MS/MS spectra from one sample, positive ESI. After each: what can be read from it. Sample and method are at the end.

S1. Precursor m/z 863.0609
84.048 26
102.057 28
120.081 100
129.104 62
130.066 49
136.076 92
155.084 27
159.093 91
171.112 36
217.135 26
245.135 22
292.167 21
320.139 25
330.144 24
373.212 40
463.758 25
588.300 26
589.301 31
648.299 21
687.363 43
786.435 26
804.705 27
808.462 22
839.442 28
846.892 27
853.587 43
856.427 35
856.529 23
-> By mass alone: 129.104 C6H13N2O+. No confident formula. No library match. Observed at 3.3 min.

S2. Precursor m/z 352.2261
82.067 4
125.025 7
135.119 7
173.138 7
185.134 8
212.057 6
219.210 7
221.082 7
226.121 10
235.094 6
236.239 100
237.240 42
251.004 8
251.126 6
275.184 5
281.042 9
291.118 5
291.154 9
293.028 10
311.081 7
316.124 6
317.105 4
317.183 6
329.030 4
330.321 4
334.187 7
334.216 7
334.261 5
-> Tentative composition C16H35NO5P+. Much of the strong signal is not assigned to this ion. Observed at 3.7 min.

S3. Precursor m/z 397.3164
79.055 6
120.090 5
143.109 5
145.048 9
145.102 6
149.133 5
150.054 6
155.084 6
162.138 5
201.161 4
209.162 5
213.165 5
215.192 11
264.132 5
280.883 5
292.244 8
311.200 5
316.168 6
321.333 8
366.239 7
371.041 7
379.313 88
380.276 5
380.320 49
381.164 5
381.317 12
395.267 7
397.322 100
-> By mass alone: 149.133 C11H17+, 79.055 C6H7+. No confident formula. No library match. Observed at 4.3 min.

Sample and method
Sample origin: Homo sapiens
Acquired on: maXis
Preparation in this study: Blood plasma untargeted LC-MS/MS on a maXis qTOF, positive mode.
Time: 060 min after dosing
Material: blood plasma
Treatment: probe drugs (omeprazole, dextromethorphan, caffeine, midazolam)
Method: LC-MS/MS positive mode maXis
Clinical group: before antibiotics
Study: INN - Drug Metabolism Blood
Keywords: blood, human, mass spectrometry, metabolomics, untargeted, drug metabolism
